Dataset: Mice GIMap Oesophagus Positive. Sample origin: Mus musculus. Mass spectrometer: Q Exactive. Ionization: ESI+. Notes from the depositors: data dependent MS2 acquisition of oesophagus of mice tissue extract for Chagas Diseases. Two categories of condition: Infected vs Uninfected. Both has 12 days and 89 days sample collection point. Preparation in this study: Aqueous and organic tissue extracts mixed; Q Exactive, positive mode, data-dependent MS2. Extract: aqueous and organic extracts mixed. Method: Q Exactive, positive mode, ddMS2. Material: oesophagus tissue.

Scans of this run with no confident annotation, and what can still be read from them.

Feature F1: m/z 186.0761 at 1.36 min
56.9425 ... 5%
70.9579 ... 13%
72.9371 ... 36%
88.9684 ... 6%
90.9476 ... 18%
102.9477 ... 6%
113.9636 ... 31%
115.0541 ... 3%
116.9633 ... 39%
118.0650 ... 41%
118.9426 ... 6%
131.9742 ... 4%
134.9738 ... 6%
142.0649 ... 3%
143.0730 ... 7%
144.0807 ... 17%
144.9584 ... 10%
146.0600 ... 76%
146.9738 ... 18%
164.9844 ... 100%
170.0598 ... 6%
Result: Fragments with one fitting formula: 118.0650 C8H8N+. No formula scored well. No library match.

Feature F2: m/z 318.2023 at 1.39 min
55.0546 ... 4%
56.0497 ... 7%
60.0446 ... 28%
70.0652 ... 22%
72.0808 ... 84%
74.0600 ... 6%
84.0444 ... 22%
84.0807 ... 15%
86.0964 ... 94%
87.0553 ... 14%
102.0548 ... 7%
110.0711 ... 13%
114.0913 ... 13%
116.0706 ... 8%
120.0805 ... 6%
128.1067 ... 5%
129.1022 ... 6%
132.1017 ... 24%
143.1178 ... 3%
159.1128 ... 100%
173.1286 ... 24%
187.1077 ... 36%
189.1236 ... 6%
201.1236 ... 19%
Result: Tentatively Ser-Val-Leu, CC(C)CC(NC(=O)C(NC(=O)C(N)CO)C(C)C)C(=O)O or a related isomer (C14H27N3O5, [M+H]+). Likely class: Carboxylic acids and derivatives.
Ranked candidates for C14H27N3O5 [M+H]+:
Ser-Val-Ile, CCC(C)C(NC(=O)C(NC(=O)C(N)CO)C(C)C)C(=O)O 0.20
Ser-Val-Leu, CC(C)CC(NC(=O)C(NC(=O)C(N)CO)C(C)C)C(=O)O 0.15
Ser-Leu-Val, CC(C)CC(NC(=O)C(N)CO)C(=O)NC(C(=O)O)C(C)C 0.07
none of these 0.58
Fragment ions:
m/z 201.1236 C9H17N2O3+
m/z 189.1236 C8H17N2O3+
m/z 187.1077 C8H15N2O3+
m/z 173.1286 C8H17N2O2+
m/z 159.1128 C7H15N2O2+
m/z 132.1017 C6H14NO2+
m/z 129.1022 C6H13N2O+
m/z 128.1067 C7H14NO+
m/z 120.0805 C8H10N+
m/z 116.0706 C5H10NO2+
m/z 114.0913 C6H12NO+
m/z 110.0711 C5H8N3+
m/z 102.0548 C4H8NO2+
m/z 87.0553 C3H7N2O+
m/z 86.0964 C5H12N+
m/z 84.0807 C5H10N+
m/z 84.0444 C4H6NO+
m/z 74.0600 C3H8NO+
m/z 72.0808 C4H10N+
m/z 70.0652 C4H8N+
m/z 60.0446 C2H6NO+
m/z 56.0497 C3H6N+

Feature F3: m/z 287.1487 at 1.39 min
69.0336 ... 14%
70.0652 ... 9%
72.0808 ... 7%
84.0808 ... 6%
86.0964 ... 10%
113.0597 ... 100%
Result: C14H23O6+; most likely C14H22O6 as [M+H]+. No structure assigned. Likely class: Carboxylic acids and derivatives.
Ranked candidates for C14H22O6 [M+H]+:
C=C(C)C(=O)OCCOCCOCCOC(=O)C(=C)C 0.57
none of these 0.43
Fragment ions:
m/z 113.0597 C6H9O2+
m/z 69.0336 C4H5O+

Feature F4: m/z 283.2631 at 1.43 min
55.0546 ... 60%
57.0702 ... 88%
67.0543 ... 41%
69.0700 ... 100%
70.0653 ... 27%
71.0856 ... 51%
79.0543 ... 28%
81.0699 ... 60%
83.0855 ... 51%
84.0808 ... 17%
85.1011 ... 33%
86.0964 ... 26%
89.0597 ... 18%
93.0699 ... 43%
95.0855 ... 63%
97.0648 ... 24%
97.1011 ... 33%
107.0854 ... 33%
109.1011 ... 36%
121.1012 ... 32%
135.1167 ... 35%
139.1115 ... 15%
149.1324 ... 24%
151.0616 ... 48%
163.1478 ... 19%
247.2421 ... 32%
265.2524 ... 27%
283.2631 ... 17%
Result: Precursor loses H2O to 265.2524, 2 H2O to 247.2421. Fragments with one fitting formula: 139.1115 C9H15O+, 109.1011 C8H13+, 97.1011 C7H13+, 97.0648 C6H9O+, 95.0855 C7H11+, 89.0597 C4H9O2+, 85.1011 C6H13+, 83.0855 C6H11+, 81.0699 C6H9+, 79.0543 C6H7+, 71.0856 C5H11+, 70.0653 C4H8N+, 69.0700 C5H9+, 67.0543 C5H7+, 57.0702 C4H9+, 55.0546 C4H7+. No formula scored well. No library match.

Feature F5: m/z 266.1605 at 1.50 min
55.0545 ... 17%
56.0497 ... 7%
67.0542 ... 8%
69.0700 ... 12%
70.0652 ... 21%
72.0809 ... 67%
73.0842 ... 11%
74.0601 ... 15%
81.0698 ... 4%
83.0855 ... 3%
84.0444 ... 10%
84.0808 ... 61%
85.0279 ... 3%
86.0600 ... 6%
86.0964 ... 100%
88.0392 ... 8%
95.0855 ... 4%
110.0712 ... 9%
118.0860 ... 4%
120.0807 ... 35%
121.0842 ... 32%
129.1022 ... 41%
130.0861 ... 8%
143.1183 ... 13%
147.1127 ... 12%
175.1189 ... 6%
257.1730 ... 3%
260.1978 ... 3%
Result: Precursor loses C6H12O6 to 86.0964. Fragments with one fitting formula: 147.1127 C6H15N2O2+, 143.1183 C7H15N2O+, 130.0861 C6H12NO2+, 129.1022 C6H13N2O+, 110.0712 C5H8N3+, 88.0392 C3H6NO2+, 86.0964 C5H12N+, 86.0600 C4H8NO+, 84.0808 C5H10N+, 74.0601 C3H8NO+, 72.0809 C4H10N+, 70.0652 C4H8N+, 69.0700 C5H9+, 56.0497 C3H6N+, 55.0545 C4H7+. Formula candidates: C12H20N5O2+, score 0.50. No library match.

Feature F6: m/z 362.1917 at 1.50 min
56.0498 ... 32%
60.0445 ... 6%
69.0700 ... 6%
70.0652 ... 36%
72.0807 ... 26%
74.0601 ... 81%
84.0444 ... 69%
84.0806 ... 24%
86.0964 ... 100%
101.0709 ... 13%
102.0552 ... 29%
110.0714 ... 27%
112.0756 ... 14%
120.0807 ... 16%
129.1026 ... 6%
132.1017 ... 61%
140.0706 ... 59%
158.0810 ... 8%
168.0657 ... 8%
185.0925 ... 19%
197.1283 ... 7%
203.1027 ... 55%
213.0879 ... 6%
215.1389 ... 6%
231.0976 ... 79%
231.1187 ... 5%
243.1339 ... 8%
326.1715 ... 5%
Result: Tentatively Thr-Glu-Ile, CCC(C)C(NC(=O)C(CCC(=O)O)NC(=O)C(N)C(C)O)C(=O)O or a related isomer (C15H27N3O7, [M+H]+). Likely class: Polypeptides.
Ranked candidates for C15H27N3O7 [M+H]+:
Thr-Glu-Leu, CC(C)CC(NC(=O)C(CCC(=O)O)NC(=O)C(N)C(C)O)C(=O)O 0.25
Thr-Glu-Ile, CCC(C)C(NC(=O)C(CCC(=O)O)NC(=O)C(N)C(C)O)C(=O)O 0.09
none of these 0.66
Fragment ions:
m/z 326.1715 C15H24N3O5+ (2 H2O lost)
m/z 243.1339 C11H19N2O4+
m/z 231.0976 C9H15N2O5+
m/z 215.1389 C10H19N2O3+
m/z 203.1027 C8H15N2O4+
m/z 197.1283 C10H17N2O2+
m/z 185.0925 C8H13N2O3+
m/z 168.0657 C8H10NO3+
m/z 158.0810 C7H12NO3+
m/z 140.0706 C7H10NO2+
m/z 132.1017 C6H14NO2+
m/z 129.1026 C6H13N2O+
m/z 120.0807 C8H10N+
m/z 112.0756 C6H10NO+
m/z 110.0714 C5H8N3+
m/z 102.0552 C4H8NO2+
m/z 101.0709 C4H9N2O+
m/z 86.0964 C5H12N+
m/z 84.0806 C5H10N+
m/z 84.0444 C4H6NO+
m/z 74.0601 C3H8NO+
m/z 72.0807 C4H10N+
m/z 70.0652 C4H8N+
m/z 69.0700 C5H9+
m/z 60.0445 C2H6NO+
m/z 56.0498 C3H6N+

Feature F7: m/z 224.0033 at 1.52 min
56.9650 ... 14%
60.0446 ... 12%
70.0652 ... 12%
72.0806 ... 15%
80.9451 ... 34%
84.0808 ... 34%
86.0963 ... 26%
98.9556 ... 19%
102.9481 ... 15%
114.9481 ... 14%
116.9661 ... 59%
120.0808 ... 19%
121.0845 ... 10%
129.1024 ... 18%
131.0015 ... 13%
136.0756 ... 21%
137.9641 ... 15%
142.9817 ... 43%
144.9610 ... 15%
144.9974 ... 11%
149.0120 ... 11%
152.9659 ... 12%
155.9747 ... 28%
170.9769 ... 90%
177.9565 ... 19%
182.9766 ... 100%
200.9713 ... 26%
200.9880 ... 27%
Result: Likely inorganic or metal-containing ion.

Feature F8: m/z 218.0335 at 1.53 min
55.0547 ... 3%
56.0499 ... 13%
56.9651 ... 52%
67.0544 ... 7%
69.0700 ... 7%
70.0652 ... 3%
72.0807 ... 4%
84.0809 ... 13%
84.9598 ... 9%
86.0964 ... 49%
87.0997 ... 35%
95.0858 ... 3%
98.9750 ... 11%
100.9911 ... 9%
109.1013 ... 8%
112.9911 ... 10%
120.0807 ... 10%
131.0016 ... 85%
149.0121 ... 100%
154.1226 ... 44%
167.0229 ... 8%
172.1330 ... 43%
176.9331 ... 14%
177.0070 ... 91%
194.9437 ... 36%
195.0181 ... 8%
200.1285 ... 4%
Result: Fragments with one fitting formula: 69.0700 C5H9+, 67.0544 C5H7+, 56.0499 C3H6N+. No formula scored well. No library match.

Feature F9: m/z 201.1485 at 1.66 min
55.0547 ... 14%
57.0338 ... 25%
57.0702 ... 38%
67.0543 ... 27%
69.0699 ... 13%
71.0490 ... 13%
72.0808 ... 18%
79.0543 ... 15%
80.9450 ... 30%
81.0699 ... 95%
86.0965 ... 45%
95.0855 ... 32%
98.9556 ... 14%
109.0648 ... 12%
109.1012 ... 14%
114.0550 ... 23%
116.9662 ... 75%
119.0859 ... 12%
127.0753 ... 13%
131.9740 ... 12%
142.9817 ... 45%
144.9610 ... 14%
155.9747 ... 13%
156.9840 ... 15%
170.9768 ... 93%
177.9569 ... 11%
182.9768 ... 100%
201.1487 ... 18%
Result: Fragments with one fitting formula: 127.0753 C7H11O2+, 109.1012 C8H13+, 95.0855 C7H11+, 81.0699 C6H9+, 71.0490 C4H7O+, 69.0699 C5H9+, 67.0543 C5H7+, 57.0702 C4H9+, 57.0338 C3H5O+, 55.0547 C4H7+. No formula scored well. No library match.

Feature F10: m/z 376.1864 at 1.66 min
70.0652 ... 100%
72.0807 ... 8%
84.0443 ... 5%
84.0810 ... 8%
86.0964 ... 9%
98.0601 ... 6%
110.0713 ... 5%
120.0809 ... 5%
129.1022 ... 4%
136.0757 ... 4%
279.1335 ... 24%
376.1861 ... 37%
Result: [M+H]+ of C19H25N3O5; probably Pro-Pro-Tyr, O=C(O)C(Cc1ccc(O)cc1)NC(=O)C1CCCN1C(=O)C1CCCN1 or a near isomer. Likely class: Polypeptides.
Ranked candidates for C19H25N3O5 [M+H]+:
Pro-Pro-Tyr, O=C(O)C(Cc1ccc(O)cc1)NC(=O)C1CCCN1C(=O)C1CCCN1 0.77
none of these 0.23
Fragment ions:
m/z 376.1861 precursor
m/z 279.1335 C14H19N2O4+ (C5H7NO lost)
m/z 136.0757 C8H10NO+
m/z 120.0809 C8H10N+
m/z 110.0713 C5H8N3+
m/z 98.0601 C5H8NO+
m/z 86.0964 C5H12N+
m/z 84.0810 C5H10N+
m/z 84.0443 C4H6NO+
m/z 72.0807 C4H10N+
m/z 70.0652 C4H8N+

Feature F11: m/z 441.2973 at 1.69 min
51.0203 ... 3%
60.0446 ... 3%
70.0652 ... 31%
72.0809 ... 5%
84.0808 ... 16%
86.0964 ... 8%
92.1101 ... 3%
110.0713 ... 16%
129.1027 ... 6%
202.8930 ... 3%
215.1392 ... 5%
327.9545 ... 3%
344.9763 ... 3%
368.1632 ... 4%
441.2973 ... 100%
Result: Fragments with one fitting formula: 129.1027 C6H13N2O+, 110.0713 C5H8N3+, 86.0964 C5H12N+, 84.0808 C5H10N+, 72.0809 C4H10N+, 70.0652 C4H8N+, 60.0446 C2H6NO+. No formula scored well. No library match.

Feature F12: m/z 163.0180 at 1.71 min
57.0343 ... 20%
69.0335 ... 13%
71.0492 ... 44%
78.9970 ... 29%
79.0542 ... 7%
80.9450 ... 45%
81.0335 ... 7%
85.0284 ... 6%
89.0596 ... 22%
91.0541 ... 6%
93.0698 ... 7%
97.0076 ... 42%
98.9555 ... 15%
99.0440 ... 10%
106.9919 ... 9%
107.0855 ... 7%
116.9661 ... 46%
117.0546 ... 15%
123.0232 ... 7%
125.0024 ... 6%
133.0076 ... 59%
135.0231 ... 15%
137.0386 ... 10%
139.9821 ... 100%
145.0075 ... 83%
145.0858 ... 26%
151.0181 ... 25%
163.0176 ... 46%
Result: Precursor loses H2O to 145.0075, CO to 135.0231, CH2O to 133.0076. Fragments with one fitting formula: 85.0284 C4H5O2+, 71.0492 C4H7O+, 69.0335 C4H5O+. No formula scored well. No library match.

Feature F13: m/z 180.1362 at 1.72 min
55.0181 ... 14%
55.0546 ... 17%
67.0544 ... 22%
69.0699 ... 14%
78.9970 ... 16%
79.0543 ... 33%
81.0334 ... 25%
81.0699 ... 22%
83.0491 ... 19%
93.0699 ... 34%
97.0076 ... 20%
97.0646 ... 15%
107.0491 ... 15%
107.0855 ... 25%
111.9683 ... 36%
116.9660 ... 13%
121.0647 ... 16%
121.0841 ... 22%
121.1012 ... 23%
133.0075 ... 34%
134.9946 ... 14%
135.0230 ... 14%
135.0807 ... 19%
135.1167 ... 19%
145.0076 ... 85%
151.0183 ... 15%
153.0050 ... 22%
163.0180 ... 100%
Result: Fragments with one fitting formula: 135.1167 C10H15+, 121.0647 C8H9O+, 97.0646 C6H9O+, 69.0699 C5H9+, 55.0546 C4H7+. No formula scored well. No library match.

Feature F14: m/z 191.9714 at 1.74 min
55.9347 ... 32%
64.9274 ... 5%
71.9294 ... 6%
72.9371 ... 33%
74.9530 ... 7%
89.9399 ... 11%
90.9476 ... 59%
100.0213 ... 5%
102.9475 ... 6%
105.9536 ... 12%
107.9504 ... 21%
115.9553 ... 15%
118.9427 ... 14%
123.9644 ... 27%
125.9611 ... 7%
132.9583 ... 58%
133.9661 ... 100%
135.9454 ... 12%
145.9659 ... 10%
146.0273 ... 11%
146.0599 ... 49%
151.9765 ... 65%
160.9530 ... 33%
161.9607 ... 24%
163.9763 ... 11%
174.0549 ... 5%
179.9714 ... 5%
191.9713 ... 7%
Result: Likely inorganic or metal-containing ion.

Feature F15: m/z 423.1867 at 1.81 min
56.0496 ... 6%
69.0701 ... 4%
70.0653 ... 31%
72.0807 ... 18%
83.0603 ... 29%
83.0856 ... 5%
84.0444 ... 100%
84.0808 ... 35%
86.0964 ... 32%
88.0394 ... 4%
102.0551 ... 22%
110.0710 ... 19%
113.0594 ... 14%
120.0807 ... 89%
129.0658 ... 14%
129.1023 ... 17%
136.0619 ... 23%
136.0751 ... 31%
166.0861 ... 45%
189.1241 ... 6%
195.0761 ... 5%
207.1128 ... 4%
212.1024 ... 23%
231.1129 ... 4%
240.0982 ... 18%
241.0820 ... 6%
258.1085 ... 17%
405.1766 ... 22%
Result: C19H27N4O7+; most likely C19H26N4O7 as [M+H]+. No structure assigned.
Ranked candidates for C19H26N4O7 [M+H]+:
Gln-Glu-Phe, NC(=O)CCC(N)C(=O)NC(CCC(=O)O)C(=O)NC(Cc1ccccc1)C(=O)O 0.27
Glu-Gln-Phe, NC(=O)CCC(NC(=O)C(N)CCC(=O)O)C(=O)NC(Cc1ccccc1)C(=O)O 0.10
none of these 0.63
Fragment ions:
m/z 405.1766 C19H25N4O6+ (H2O lost)
m/z 258.1085 C10H16N3O5+
m/z 241.0820 C10H13N2O5+
m/z 240.0982 C10H14N3O4+
m/z 231.1129 C13H15N2O2+
m/z 212.1024 C9H14N3O3+
m/z 207.1128 C11H15N2O2+
m/z 195.0761 C9H11N2O3+
m/z 189.1241 C8H17N2O3+
m/z 166.0861 C9H12NO2+
m/z 136.0751 C8H10NO+
m/z 129.1023 C6H13N2O+
m/z 129.0658 C5H9N2O2+
m/z 120.0807 C8H10N+
m/z 113.0594 C6H9O2+
m/z 110.0710 C5H8N3+
m/z 102.0551 C4H8NO2+
m/z 88.0394 C3H6NO2+
m/z 86.0964 C5H12N+
m/z 84.0808 C5H10N+
m/z 84.0444 C4H6NO+
m/z 83.0856 C6H11+
m/z 83.0603 C4H7N2+
m/z 72.0807 C4H10N+
m/z 70.0653 C4H8N+
m/z 69.0701 C5H9+
m/z 56.0496 C3H6N+

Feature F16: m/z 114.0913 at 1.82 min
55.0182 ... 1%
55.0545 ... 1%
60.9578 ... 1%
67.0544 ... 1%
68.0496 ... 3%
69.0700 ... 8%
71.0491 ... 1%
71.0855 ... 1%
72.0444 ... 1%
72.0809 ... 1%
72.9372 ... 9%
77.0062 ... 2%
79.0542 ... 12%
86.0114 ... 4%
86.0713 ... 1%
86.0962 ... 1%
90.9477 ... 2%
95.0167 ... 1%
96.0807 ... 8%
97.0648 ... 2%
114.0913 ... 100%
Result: C6H12NO+; most likely C6H11NO as [M+H]+. No structure assigned.
Ranked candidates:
Caprolactam, OC1=NCCCCC1 as [M+H]+ 0.35
Aminocaproic acid, NCCCCCC(=O)O as [M+H-H2O]+ 0.04
none of these 0.61
Fragment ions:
m/z 114.0913 precursor
m/z 97.0648 C6H9O+ (NH3 lost)
m/z 96.0807 C6H10N+ (H2O lost)
m/z 86.0962 C5H12N+ (CO lost)
m/z 79.0542 C6H7+ (H2O + NH3 lost)
m/z 72.0809 C4H10N+ (C2H2O lost)
m/z 72.0444 C3H6NO+ (C3H6 lost)
m/z 71.0855 C5H11+ (HNCO lost)
m/z 71.0491 C4H7O+ (C2H5N lost)
m/z 69.0700 C5H9+ (CH3NO lost)
m/z 68.0496 C4H6N+ (C2H6O lost)
m/z 67.0544 C5H7+ (CH5NO lost)
m/z 55.0545 C4H7+ (C2H5NO lost)
m/z 55.0182 C3H3O+ (C3H9N lost)

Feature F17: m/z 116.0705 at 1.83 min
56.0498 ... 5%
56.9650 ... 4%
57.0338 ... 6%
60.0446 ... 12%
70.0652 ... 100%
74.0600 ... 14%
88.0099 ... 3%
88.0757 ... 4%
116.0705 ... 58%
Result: [M+H]+ of C5H9NO2; probably Proline, O=C(O)C1CCCN1 or a near isomer. Likely class: Carboxylic acids and derivatives.
Ranked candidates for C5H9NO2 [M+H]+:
Proline, O=C(O)C1CCCN1 0.41
none of these 0.59
Fragment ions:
m/z 116.0705 precursor
m/z 88.0757 C4H10NO+ (CO lost)
m/z 74.0600 C3H8NO+ (C2H2O lost)
m/z 70.0652 C4H8N+ (CH2O2 lost)
m/z 60.0446 C2H6NO+ (C3H4O lost)
m/z 57.0338 C3H5O+ (C2H5NO lost)
m/z 56.0498 C3H6N+ (C2H4O2 lost)

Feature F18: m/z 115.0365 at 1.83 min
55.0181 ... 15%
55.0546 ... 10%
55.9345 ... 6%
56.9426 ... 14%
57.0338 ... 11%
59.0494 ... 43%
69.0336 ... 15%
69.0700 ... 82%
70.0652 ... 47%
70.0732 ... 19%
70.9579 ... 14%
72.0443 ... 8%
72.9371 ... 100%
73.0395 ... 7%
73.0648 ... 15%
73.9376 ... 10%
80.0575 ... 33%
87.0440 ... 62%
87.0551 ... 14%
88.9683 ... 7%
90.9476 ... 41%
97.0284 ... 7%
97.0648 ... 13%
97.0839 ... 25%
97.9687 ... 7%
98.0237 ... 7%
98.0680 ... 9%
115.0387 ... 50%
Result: Fragments with one fitting formula: 73.0395 C2H5N2O+, 59.0494 C3H7O+. No formula scored well. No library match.

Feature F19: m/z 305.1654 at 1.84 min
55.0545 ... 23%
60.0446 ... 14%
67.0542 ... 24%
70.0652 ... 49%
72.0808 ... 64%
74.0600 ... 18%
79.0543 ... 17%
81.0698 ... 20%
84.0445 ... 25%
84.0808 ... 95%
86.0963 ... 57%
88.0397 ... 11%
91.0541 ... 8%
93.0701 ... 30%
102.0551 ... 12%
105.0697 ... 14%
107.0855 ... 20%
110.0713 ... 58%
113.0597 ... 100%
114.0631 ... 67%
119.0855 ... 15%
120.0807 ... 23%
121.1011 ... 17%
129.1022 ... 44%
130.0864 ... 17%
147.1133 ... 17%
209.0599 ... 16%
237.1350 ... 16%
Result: Fragments with one fitting formula: 130.0864 C6H12NO2+, 129.1022 C6H13N2O+, 120.0807 C8H10N+, 119.0855 C9H11+, 110.0713 C5H8N3+, 107.0855 C8H11+, 105.0697 C8H9+, 102.0551 C4H8NO2+, 93.0701 C7H9+, 91.0541 C7H7+, 88.0397 C3H6NO2+, 86.0963 C5H12N+, 84.0808 C5H10N+, 84.0445 C4H6NO+, 81.0698 C6H9+, 79.0543 C6H7+, 74.0600 C3H8NO+, 72.0808 C4H10N+, 70.0652 C4H8N+, 67.0542 C5H7+, 60.0446 C2H6NO+, 55.0545 C4H7+. No formula scored well. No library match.
